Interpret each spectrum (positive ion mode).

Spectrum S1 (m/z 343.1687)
88.0399,13.10[C3H6NO2+] 98.0605,17.00[C5H8NO+] 105.0703,83.54[C8H9+] 116.0708,2.44 122.0966,43.65[C8H12N+] 158.0812,100.00[C7H12NO3+] 180.0689,3.73 190.0533,4.44[C7H12NO3S+] 222.0795,26.61[C8H16NO4S+]
Result: Tentative composition C16H27N2O4S+. Elutes at 212 s.

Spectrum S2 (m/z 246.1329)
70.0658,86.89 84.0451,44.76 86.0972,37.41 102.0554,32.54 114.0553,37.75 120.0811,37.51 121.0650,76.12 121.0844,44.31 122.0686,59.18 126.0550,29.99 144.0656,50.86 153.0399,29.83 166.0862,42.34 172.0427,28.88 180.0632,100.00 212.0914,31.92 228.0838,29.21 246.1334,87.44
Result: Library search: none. No confident formula. Low-mass fragments fit 144.0656 C6H10NO3+, 126.0550 C6H8NO2+, 120.0811 C8H10N+, 114.0553 C5H8NO2+, 102.0554 C4H8NO2+. Often a marker: 120.0811 (phenylalanine immonium); isomers are possible. Elutes at 216 s.

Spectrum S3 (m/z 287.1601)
70.0658,53.17[C4H8N+] 72.0814,37.28[C4H10N+] 80.0501,41.99[C5H6N+] 81.0534,18.80 81.0704,28.03[C6H9+] 82.0737,19.53 86.0970,83.94[C5H12N+] 124.0759,84.81[C7H10NO+] 125.0794,100.00 130.0863,45.00[C6H12NO2+] 139.0868,20.07[C7H11N2O+] 140.0945,78.71 150.0548,20.45[C8H8NO2+] 156.1021,18.65[C8H14NO2+] 157.1055,31.13 185.1650,40.21[C10H21N2O+] 192.0660,26.39[C10H10NO3+] 252.1597,21.15
Result: Tentative composition C13H23N2O5+. Another ion of the same compound would help confirm this. Elutes at 220 s.

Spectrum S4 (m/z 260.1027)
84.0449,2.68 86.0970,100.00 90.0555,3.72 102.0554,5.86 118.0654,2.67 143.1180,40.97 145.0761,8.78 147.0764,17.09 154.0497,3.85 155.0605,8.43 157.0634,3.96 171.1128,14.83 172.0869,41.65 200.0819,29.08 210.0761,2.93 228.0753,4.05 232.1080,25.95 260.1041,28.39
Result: Likely formula C13H13N3O3 ([M+H]+, ion C13H14N3O3+). Elutes at 222 s.

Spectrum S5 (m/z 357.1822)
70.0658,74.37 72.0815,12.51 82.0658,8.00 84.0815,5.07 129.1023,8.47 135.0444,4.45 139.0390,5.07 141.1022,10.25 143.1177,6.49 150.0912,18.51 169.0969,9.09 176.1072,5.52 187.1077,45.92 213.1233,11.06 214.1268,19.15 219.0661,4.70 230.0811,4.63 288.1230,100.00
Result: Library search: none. No confident formula. Low-mass fragments fit 150.0912 C9H12NO+, 143.1177 C7H15N2O+, 141.1022 C7H13N2O+, 139.0390 C7H7O3+, 129.1023 C6H13N2O+. Elutes at 233 s.

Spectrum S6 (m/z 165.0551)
71.0498,21.46 81.0341,11.16[C5H5O+] 81.0705,10.57[C6H9+] 83.0497,95.36[C5H7O+] 91.0548,24.22[C7H7+] 95.0498,16.43[C6H7O+] 95.0608,45.78 98.9846,9.77 101.0238,13.81[C4H5O3+] 101.0601,100.00 105.0338,19.38[C7H5O+] 109.0652,13.62[C7H9O+] 119.0493,22.56[C8H7O+] 123.0444,8.75[C7H7O2+] 137.0598,49.80[C8H9O2+] 147.0441,28.54[C9H7O2+] 147.0916,13.73 165.0562,81.49[precursor]
Result: Composition C9H9O3+; not identified further. Elutes at 236 s.

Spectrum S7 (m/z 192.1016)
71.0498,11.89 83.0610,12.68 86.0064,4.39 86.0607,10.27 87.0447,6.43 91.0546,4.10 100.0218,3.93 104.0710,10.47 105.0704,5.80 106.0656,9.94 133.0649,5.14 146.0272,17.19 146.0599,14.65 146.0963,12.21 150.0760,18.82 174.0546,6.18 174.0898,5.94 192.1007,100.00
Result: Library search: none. No confident formula. Precursor loses CH2O2 to 146.0963, C2H6O to 146.0599. Low-mass fragments fit 146.0963 C10H12N+, 146.0599 C9H8NO+, 106.0656 C7H8N+, 105.0704 C8H9+, 104.0710 C4H10NO2+, 91.0546 C7H7+, 83.0610 C4H7N2+. Often a marker: 91.0546 (benzyl or tropylium); isomers are possible. Elutes at 237 s.

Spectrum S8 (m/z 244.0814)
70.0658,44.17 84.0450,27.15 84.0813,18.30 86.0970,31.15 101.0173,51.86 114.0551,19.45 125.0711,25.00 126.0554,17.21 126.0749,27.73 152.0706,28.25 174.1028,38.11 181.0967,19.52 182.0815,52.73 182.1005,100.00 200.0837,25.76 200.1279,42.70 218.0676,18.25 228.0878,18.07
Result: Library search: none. No confident formula. Low-mass fragments fit 152.0706 C8H10NO2+, 126.0554 C6H8NO2+, 125.0711 C6H9N2O+, 114.0551 C5H8NO2+, 86.0970 C5H12N+, 84.0813 C5H10N+, 84.0450 C4H6NO+. Often a marker: 86.0970 (leucine or isoleucine immonium), 84.0813 (lysine or pipecolate immonium), 84.0450 (glutamate or glutamine fragment); isomers are possible. Elutes at 238 s.

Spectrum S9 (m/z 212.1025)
70.0658,100.00[C4H8N+] 71.0692,43.79 86.0970,60.36[C5H12N+] 87.0447,57.69[C4H7O2+] 87.1002,41.46 98.0605,58.96[C5H8NO+] 101.0602,80.52[C5H9O2+] 125.0711,59.30[C6H9N2O+] 126.0552,94.42[C6H8NO2+] 126.0916,25.32[C7H12NO+] 128.0709,32.08[C6H10NO2+] 138.0549,56.34[C7H8NO2+] 139.1314,26.20 152.0707,40.15[C8H10NO2+] 170.1906,35.57 194.0786,42.01 195.0767,69.82[C9H11N2O3+] 212.1063,26.75
Result: Tentative composition C9H14N3O3+. Elutes at 246 s.

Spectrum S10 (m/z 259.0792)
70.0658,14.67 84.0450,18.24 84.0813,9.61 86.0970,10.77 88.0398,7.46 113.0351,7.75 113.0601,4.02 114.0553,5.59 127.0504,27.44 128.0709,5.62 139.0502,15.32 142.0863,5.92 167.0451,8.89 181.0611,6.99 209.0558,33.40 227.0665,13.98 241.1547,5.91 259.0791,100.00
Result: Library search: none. No confident formula. Low-mass fragments fit 139.0502 C6H7N2O2+, 128.0709 C6H10NO2+, 127.0504 C5H7N2O2+, 114.0553 C5H8NO2+, 113.0601 C6H9O2+, 113.0351 C4H5N2O2+, 88.0398 C3H6NO2+, 84.0813 C5H10N+, 84.0450 C4H6NO+. Often a marker: 84.0813 (lysine or pipecolate immonium), 84.0450 (glutamate or glutamine fragment); isomers are possible. Elutes at 249 s.

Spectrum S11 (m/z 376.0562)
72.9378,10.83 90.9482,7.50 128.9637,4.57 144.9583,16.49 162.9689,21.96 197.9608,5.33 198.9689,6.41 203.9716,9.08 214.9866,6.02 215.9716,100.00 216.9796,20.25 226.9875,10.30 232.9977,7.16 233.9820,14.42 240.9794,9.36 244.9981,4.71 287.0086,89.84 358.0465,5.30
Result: Likely inorganic or metal-containing ion. Elutes at 255 s.

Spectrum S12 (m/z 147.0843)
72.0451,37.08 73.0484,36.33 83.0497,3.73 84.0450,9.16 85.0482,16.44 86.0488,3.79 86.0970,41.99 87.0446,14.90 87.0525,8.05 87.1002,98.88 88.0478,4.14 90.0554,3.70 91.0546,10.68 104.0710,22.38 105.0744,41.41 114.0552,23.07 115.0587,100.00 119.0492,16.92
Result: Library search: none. No confident formula. Precursor loses CH4O to 115.0587, C2H2O to 105.0744. Low-mass fragments fit 86.0970 C5H12N+. Often a marker: 86.0970 (leucine or isoleucine immonium); isomers are possible. Elutes at 268 s.

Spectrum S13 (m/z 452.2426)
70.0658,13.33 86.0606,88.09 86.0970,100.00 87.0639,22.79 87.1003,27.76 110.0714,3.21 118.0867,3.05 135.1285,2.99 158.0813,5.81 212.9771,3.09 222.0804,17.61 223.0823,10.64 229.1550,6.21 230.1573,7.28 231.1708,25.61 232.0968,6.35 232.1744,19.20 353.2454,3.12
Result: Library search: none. No confident formula. Low-mass fragments fit 158.0813 C7H12NO3+, 86.0970 C5H12N+, 86.0606 C4H8NO+. Often a marker: 86.0970 (leucine or isoleucine immonium); isomers are possible. Elutes at 271 s.

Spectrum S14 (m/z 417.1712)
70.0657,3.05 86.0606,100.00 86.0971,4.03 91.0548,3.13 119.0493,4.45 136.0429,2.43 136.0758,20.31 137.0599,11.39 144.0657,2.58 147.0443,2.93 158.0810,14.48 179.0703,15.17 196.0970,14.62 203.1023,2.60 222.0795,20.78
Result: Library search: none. Tentative formulas, best first: C14H29N2O12+, score 0.50. Under C14H29N2O12+: fragments: 196.0970 C10H14NO3+, 179.0703 C10H11O3+, 158.0810 C7H12NO3+, 137.0599 C8H9O2+, 136.0758 C8H10NO+, 119.0493 C8H7O+, 86.0971 C5H12N+, 86.0606 C4H8NO+. Elutes at 275 s.

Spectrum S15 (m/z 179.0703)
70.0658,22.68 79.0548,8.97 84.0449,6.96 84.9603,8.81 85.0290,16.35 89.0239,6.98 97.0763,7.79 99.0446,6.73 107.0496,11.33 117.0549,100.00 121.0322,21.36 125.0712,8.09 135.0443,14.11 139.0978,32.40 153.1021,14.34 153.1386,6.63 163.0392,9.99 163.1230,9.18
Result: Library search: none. No confident formula. Low-mass fragments fit 125.0712 C6H9N2O+, 107.0496 C7H7O+, 99.0446 C5H7O2+, 97.0763 C5H9N2+, 89.0239 C3H5O3+, 85.0290 C4H5O2+, 84.0449 C4H6NO+, 79.0548 C6H7+. Elutes at 287 s.

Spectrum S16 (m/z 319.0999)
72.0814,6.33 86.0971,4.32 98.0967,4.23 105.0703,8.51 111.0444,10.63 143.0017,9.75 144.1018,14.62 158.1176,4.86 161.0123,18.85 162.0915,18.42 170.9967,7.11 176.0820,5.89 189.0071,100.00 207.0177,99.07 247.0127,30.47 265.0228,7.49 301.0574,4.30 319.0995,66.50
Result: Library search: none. No confident formula. Low-mass fragments fit 144.1018 C7H14NO2+, 111.0444 C6H7O2+, 105.0703 C8H9+. Elutes at 299 s.

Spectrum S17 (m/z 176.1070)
91.0548,52.05[C7H7+] 94.0655,10.82[C6H8N+] 105.0701,12.01[C8H9+] 114.0915,10.15 119.0494,62.06[C8H7O+] 120.0809,10.02[C8H10N+] 122.0602,13.17[C7H8NO+] 132.0547,8.83 132.0653,10.72 132.0808,45.41[C9H10N+] 134.0598,8.52[C8H8NO+] 136.0758,18.74[C8H10NO+] 143.0157,9.06 148.0753,8.67[C9H10NO+] 150.0539,17.98 150.0916,18.26[C9H12NO+] 160.0506,100.00 160.0748,18.43
Result: Likely formula C11H13NO ([M+H]+, ion C11H14NO+). Elutes at 302 s.
Ranked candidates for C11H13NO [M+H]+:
- P-Dimethylaminocinnamaldehyde, CN(C)c1ccc(C=CC=O)cc1 14%
- 3,9-dimethyl-2,3-dihydro-1,4-benzoxazepine, Cc1cccc2c1OCC(C)N=C2 4%
- not listed 82%

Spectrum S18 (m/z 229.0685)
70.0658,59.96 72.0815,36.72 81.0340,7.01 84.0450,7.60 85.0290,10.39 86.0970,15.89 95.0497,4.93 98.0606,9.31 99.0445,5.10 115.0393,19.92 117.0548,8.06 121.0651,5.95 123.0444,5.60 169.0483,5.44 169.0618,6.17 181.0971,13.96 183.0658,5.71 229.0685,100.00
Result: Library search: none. No confident formula. Low-mass fragments fit 117.0548 C5H9O3+, 115.0393 C5H7O3+, 99.0445 C5H7O2+, 98.0606 C5H8NO+, 85.0290 C4H5O2+, 84.0450 C4H6NO+. Elutes at 307 s.

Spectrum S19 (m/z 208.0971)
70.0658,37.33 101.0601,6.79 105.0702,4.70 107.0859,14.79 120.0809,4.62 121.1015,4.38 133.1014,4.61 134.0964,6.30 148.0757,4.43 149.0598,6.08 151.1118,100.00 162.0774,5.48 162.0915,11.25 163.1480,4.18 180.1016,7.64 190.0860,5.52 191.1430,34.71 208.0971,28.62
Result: Tentative composition C11H14NO3+. Elutes at 310 s.

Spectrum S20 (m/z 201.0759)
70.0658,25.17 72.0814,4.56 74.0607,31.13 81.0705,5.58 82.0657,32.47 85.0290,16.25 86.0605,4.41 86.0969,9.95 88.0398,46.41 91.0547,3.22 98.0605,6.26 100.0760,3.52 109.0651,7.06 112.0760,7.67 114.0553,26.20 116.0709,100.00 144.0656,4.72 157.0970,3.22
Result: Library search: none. No confident formula. Low-mass fragments fit 109.0651 C7H9O+, 98.0605 C5H8NO+, 85.0290 C4H5O2+, 82.0657 C5H8N+, 81.0705 C6H9+. Elutes at 314 s.

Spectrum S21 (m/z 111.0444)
83.0133,100.00[C4H3O2+] 83.0496,8.41[C5H7O+] 101.0237,13.59 111.0443,20.13[precursor]
Result: Tentative composition C6H7O2+. Elutes at 314 s.

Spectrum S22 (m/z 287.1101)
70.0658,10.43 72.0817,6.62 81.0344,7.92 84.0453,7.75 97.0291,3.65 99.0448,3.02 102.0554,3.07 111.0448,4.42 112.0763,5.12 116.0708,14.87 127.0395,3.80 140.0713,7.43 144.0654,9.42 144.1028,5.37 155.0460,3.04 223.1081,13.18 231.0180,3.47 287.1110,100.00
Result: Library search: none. No confident formula. Low-mass fragments fit 144.0654 C6H10NO3+, 116.0708 C5H10NO2+, 112.0763 C6H10NO+, 102.0554 C4H8NO2+. Elutes at 321 s.

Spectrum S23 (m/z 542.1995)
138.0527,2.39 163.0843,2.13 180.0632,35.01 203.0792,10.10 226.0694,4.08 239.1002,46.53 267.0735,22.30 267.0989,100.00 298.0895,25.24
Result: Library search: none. Tentative formulas, best first: C26H33NNaO10+, score 0.58. If right, neutral C26H33NO10, [M+Na]+. Under C26H33NNaO10+: peaks explained: 298.0895 C11H17NNaO7+, 267.0989 C15H16NaO3+, 226.0694 C8H13NNaO5+, 180.0632 C7H11NNaO3+. Elutes at 322 s.

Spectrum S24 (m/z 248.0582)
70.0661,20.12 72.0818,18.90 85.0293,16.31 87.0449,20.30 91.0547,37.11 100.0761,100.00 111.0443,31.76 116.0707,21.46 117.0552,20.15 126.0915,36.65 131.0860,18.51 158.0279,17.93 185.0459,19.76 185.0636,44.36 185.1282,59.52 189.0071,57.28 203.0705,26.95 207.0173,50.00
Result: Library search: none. No confident formula. Low-mass fragments fit 131.0860 C10H11+, 126.0915 C7H12NO+, 117.0552 C5H9O3+, 116.0707 C5H10NO2+, 111.0443 C6H7O2+, 100.0761 C5H10NO+, 91.0547 C7H7+. Often a marker: 91.0547 (benzyl or tropylium); isomers are possible. Elutes at 324 s.

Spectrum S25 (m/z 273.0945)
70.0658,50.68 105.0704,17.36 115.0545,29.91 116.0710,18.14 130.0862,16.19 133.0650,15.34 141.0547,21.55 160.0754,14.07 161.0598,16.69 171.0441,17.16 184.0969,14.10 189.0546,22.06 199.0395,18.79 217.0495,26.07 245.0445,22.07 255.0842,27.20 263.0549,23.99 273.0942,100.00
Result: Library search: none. No confident formula. Precursor loses H2O to 255.0842. Low-mass fragments fit 130.0862 C6H12NO2+, 116.0710 C5H10NO2+, 115.0545 C9H7+, 105.0704 C8H9+. Elutes at 333 s.

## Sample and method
Species named by the depositors: Streptomyces
Acquired on: Q Exactive
Sample: genotype: wild type; extract: methanol
Title: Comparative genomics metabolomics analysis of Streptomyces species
